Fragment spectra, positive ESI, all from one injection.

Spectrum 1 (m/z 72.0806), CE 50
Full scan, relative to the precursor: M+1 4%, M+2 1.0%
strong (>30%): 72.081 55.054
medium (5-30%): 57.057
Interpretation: Ion formula C4H10N+; adduct and structure open. Possibly formed in the source. It comes off at 15.8 min.
Assigned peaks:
  55.054 C4H7+ (loss of NH3)
  72.081 C4H10N+ (precursor)

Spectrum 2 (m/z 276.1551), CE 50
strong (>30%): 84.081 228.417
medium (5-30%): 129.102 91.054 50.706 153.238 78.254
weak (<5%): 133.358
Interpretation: Likely formula C11H21N3O5 ([M+H]+, ion C11H22N3O5+). Class: Carboxylic acids and derivatives. It comes off at 15.8 min.
Structure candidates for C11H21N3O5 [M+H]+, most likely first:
  0.15 lysylglutamic acid, NCCCCC(N)C(=O)NC(CCC(=O)O)C(=O)O
  0.05 gamma-Glutamyllysine, NCCCCC(NC(=O)CCC(N)C(=O)O)C(=O)O
  0.80 none of these
Assigned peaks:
  84.081 C5H10N+
  91.054 C7H7+
  129.102 C6H13N2O+

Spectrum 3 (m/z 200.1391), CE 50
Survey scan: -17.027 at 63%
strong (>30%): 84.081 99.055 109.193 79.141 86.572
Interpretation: Ion formula C9H18N3O2+; adduct and structure open. It comes off at 15.7 min.
Assigned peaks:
  84.081 C5H10N+
  99.055 C4H7N2O+

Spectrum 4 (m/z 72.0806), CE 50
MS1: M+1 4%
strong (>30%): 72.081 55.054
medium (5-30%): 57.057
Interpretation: Ion formula C4H10N+; adduct and structure open. Possibly formed in the source. It comes off at 15.8 min.
Assigned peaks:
  55.054 C4H7+ (loss of NH3)
  72.081 C4H10N+ (precursor)

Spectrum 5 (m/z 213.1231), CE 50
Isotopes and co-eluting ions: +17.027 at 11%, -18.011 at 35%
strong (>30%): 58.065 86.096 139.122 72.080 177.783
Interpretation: Ion formula probably C10H17N2O3+. It comes off at 15.8 min.
Assigned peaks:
  58.065 C3H8N+
  72.080 C4H10N+
  86.096 C5H12N+
  139.122 C8H15N2+ (loss of C2H2O3)

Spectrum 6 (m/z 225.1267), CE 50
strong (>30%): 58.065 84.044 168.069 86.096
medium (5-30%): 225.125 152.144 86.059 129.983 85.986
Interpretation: Ion formula C8H21N2O3S+; adduct and structure open. Class: Organic sulfonic acids and derivatives. This scan alone may not settle the call. The spectrum may be mixed. It comes off at 15.8 min.
Structure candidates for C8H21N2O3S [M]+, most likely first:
  0.30 3-aminopropyl-dimethyl-(3-sulfopropyl)azanium, C[N+](C)(CCCN)CCCS(=O)(=O)O
  0.70 none of these
Assigned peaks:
  58.065 C3H8N+
  84.044 C4H6NO+
  86.059 C4H8NO+
  86.096 C5H12N+
  168.069 C5H14NO3S+ (loss of C3H7N)
  225.125 C8H21N2O3S+ (precursor)

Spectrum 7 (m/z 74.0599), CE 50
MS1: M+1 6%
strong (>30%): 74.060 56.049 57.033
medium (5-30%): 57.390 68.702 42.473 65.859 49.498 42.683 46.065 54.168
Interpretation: Likely formula C3H7NO ([M+H]+, ion C3H8NO+). It comes off at 15.8 min.
Structure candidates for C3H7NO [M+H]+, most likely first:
  0.39 Aminoacetone, CC(=O)CN
  0.09 Propanamide, CCC(N)=O
  0.03 2-aminoprop-2-en-1-ol, C=C(N)CO
  0.49 none of these
Assigned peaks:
  46.065 C2H8N+ (loss of CO)
  56.049 C3H6N+ (loss of H2O)
  57.033 C3H5O+ (loss of NH3)
  74.060 C3H8NO+ (precursor)

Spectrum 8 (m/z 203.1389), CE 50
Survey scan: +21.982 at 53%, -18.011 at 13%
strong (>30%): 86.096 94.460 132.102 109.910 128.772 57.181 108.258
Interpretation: Likely formula C9H18N2O3 ([M+H]+, ion C9H19N2O3+). Much of the strong signal is not assigned to this ion. It comes off at 15.8 min.

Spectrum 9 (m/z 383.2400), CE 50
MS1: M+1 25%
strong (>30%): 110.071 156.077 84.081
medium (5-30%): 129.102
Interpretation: [M+H]+ of C17H30N6O4; a weak lead is CC(C)C(NC(=O)C(N)CCCCN)C(=O)NC(Cc1cnc[nH]1)C(=O)O or something close to it. Class: Polypeptides. It comes off at 15.8 min.
Structure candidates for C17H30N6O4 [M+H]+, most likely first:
  0.62 CC(C)C(NC(=O)C(N)CCCCN)C(=O)NC(Cc1cnc[nH]1)C(=O)O
  0.38 none of these
Assigned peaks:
  84.081 C5H10N+
  110.071 C5H8N3+
  129.102 C6H13N2O+
  156.077 C6H10N3O2+

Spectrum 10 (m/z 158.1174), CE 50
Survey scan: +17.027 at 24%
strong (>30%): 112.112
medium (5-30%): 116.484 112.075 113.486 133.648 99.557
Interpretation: Ion formula C8H16NO2+; adduct and structure open. Class: Carboxylic acids and derivatives. This scan alone may not settle the call. It comes off at 15.8 min.
Assigned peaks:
  112.075 C6H10NO+ (loss of C2H6O)
  112.112 C7H14N+ (loss of CH2O2)

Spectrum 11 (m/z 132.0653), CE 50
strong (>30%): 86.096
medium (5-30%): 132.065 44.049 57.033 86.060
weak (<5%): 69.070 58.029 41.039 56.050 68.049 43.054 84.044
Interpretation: Ion formula C5H10NO3+; adduct and structure open. Much of the strong signal is not assigned to this ion. The spectrum may be mixed. It comes off at 15.7 min.

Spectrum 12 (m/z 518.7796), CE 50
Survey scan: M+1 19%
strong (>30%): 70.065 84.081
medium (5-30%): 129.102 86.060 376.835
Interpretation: Fragments with one fitting formula: 129.102 C6H13N2O+, 86.060 C4H8NO+, 84.081 C5H10N+, 70.065 C4H8N+. Often a marker: 84.081 (lysine or pipecolate immonium), 70.065 (proline immonium); isomers are possible. No formula scored well. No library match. It comes off at 15.8 min.

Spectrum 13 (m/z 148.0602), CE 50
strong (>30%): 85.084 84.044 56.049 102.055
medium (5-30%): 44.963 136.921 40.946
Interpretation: Ion formula C5H10NO4+; adduct and structure open. This scan alone may not settle the call. Much of the strong signal is not assigned to this ion. The spectrum may be mixed. It comes off at 15.8 min.

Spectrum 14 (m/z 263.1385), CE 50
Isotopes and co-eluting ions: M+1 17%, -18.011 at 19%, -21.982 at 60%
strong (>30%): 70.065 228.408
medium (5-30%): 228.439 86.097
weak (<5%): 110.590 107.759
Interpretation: Likely formula C14H18N2O3 ([M+H]+, ion C14H19N2O3+). It comes off at 15.7 min.
Assigned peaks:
  70.065 C4H8N+
  86.097 C5H12N+

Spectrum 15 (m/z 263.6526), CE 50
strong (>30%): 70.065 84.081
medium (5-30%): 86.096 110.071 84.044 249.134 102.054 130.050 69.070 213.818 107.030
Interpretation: No formula scored well. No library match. It comes off at 15.9 min.

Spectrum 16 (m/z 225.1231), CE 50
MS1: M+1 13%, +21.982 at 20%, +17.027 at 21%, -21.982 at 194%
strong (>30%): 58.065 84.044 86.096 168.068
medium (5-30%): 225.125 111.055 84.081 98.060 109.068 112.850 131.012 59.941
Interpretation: Ion formula C11H17N2O3+; adduct and structure open. This scan alone may not settle the call. It comes off at 15.7 min.
Assigned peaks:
  58.065 C3H8N+
  84.044 C4H6NO+
  84.081 C5H10N+
  86.096 C5H12N+
  98.060 C5H8NO+
  111.055 C5H7N2O+
  225.125 C11H17N2O3+ (precursor)

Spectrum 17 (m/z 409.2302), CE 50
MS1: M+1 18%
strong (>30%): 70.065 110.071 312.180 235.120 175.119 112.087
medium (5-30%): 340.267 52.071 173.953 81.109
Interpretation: Likely formula C17H28N8O4 ([M+H]+, ion C17H29N8O4+). It comes off at 15.8 min.
Structure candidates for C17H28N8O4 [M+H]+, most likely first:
  0.16 NC(N)=NCCCC(NC(=O)C(Cc1cnc[nH]1)NC(=O)C1CCCN1)C(=O)O
  0.08 NC(N)=NCCCC(N)C(=O)NC(Cc1cnc[nH]1)C(=O)N1CCCC1C(=O)O
  0.76 none of these
Assigned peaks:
  70.065 C4H8N+
  110.071 C5H8N3+
  112.087 C5H10N3+
  175.119 C6H15N4O2+
  312.180 C15H20N8+•

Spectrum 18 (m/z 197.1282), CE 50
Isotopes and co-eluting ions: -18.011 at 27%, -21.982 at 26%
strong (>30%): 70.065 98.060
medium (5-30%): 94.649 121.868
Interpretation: Likely formula C10H16N2O2 ([M+H]+, ion C10H17N2O2+). It comes off at 15.8 min.
Assigned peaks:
  70.065 C4H8N+
  98.060 C5H8NO+ (loss of C5H9NO)

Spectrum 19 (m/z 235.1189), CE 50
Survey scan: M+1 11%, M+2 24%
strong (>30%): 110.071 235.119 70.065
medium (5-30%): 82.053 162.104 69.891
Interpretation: Likely Cyclo(his-pro), O=C1C(Cc2cnc[nH]2)N=C(O)C2CCCN12 (C11H14N4O2, [M+H]+). Class: Carboxylic acids and derivatives. It comes off at 15.8 min.
Structure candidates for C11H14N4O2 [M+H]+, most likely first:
  0.85 Cyclo(his-pro), O=C1C(Cc2cnc[nH]2)N=C(O)C2CCCN12
  0.15 none of these
Assigned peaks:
  70.065 C4H8N+ pyrrolinium (proline/pyrrolidine immonium)
  110.071 C5H8N3+ histidine immonium
  235.119 C11H15N4O2+ (precursor)

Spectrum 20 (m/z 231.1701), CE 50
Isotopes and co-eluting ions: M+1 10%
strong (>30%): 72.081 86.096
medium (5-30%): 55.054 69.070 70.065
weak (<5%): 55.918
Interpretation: [M+H]+ of C11H22N2O3; a weak lead is ValylIsoleucine, CCC(C)C(NC(=O)C(N)C(C)C)C(=O)O or something close to it. Class: Carboxylic acids and derivatives. It comes off at 15.8 min.
Assigned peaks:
  55.054 C4H7+
  69.070 C5H9+
  70.065 C4H8N+
  72.081 C4H10N+
  86.096 C5H12N+

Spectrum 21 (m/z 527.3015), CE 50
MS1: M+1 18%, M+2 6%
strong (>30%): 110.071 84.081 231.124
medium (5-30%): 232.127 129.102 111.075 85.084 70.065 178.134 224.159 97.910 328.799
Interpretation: Likely formula C23H39N7O7 ([M+H]+, ion C23H40N7O7+). Class: Polypeptides. What was isolated is the M+1 isotope of that ion. It comes off at 15.8 min.

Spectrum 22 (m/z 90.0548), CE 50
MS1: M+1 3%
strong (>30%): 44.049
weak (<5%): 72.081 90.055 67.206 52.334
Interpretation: Tentatively Alanine, CC(N)C(=O)O (C3H7NO2, [M+H]+). Class: Carboxylic acids and derivatives. It comes off at 15.7 min.
Structure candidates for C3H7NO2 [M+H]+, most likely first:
  0.51 Alanine, CC(N)C(=O)O
  0.13 Sarcosine, CNCC(=O)O
  0.36 none of these
Assigned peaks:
  44.049 C2H6N+ (loss of CH2O2)
  90.055 C3H8NO2+ (precursor)

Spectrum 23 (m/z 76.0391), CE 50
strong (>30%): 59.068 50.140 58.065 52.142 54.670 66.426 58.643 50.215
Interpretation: Ion formula probably C2H6NO2+. Much of the strong signal is not assigned to this ion. It comes off at 15.8 min.

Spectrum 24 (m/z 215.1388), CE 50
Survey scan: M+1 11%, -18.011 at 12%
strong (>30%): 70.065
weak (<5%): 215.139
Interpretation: [M+H]+ of C10H18N2O3; probably H-Pro-Val-OH, CC(C)C(NC(=O)C1CCCN1)C(=O)O or a near isomer. Class: Carboxylic acids and derivatives. It comes off at 15.8 min.
Structure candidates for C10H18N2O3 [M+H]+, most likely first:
  0.78 H-Pro-Val-OH, CC(C)C(NC(=O)C1CCCN1)C(=O)O
  0.22 none of these
Assigned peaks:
  70.065 C4H8N+
  215.139 C10H19N2O3+ (precursor)

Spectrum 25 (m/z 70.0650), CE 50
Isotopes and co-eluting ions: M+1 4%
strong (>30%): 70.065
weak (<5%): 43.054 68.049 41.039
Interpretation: Ion formula C4H8N+; adduct and structure open. It comes off at 15.8 min.
Assigned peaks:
  41.039 C3H5+ (loss of CH3N)
  43.054 C3H7+ (loss of HCN)
  70.065 C4H8N+ (precursor)

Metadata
Organism or sample type: Escherichia coli
Acquired on: Thermo Orbitrap Exploris 240
This injection: material: culture supernatant; time: 4 h; treatment: untreated growth control; strain: clinical isolate
Title: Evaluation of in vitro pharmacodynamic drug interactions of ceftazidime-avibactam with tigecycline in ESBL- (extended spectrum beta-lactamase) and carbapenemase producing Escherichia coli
